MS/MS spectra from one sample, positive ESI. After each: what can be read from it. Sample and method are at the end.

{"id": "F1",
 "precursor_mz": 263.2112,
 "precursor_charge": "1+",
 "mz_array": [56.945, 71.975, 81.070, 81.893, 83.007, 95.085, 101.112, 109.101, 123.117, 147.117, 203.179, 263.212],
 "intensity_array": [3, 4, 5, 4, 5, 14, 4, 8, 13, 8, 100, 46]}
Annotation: Ion formula probably C16H27N2O+. Confidence 0.89. Elutes at 14.1 min.
Peak assignments: 263.212 = C16H27N2O+ precursor; 203.179 = C15H23+ (CH4N2O lost); 147.117 = C11H15+; 123.117 = C9H15+; 109.101 = C8H13+; 95.085 = C7H11+; 81.070 = C6H9+

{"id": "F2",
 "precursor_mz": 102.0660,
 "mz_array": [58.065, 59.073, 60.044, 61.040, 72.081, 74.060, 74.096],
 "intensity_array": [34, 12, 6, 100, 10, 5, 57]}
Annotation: The ion is C3H8N3O+. Elutes at 14.7 min.

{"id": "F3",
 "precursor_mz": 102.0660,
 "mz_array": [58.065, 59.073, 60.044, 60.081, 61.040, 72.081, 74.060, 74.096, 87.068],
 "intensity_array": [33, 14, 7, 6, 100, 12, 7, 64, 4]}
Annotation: The ion is C3H8N3O+. Elutes at 15.2 min.

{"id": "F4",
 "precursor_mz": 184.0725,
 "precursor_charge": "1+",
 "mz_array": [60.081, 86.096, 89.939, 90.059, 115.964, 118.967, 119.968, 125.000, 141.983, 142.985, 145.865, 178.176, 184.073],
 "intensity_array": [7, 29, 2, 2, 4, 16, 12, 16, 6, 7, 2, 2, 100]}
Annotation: [M]+ of C5H15NO4P; best candidate, uncertain: Phosphocholine, C[N+](C)(C)CCOP(=O)([O-])O. Likely class: Organonitrogen compounds. Confidence 0.54. Elutes at 15.3 min.
Candidates for C5H14NO4P [M]+, with the chance of each: Phosphocholine, C[N+](C)(C)CCOP(=O)([O-])O: 54%; not listed: 46%
Peak assignments: 184.073 = C5H15NO4P+ precursor; 125.000 = C2H6O4P+ (C3H9N lost); 86.096 = C5H12N+ (H3PO4 lost); 60.081 = C3H10N+

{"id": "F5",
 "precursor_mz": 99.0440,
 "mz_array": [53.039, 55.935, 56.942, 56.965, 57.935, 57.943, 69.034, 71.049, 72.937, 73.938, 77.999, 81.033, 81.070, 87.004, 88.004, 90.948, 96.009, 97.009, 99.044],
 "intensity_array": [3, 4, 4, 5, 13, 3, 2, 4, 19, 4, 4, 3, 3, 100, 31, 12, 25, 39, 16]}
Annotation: The ion is C5H7O2+. Possibly formed in the source. Some main peaks are unassigned, so the spectrum may be mixed. Elutes at 18.1 min.

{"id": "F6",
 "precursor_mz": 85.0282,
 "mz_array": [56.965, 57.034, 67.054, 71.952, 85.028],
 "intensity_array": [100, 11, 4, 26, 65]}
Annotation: Likely formula C4H4O2 ([M+H]+, ion C4H5O2+). Elutes at 18.7 min.

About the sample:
Source: Homo sapiens
This injection: treatment: nonsmokers; method: LC-MS/MS positive, data-dependent MS2 setting IE2; material: urine
Project: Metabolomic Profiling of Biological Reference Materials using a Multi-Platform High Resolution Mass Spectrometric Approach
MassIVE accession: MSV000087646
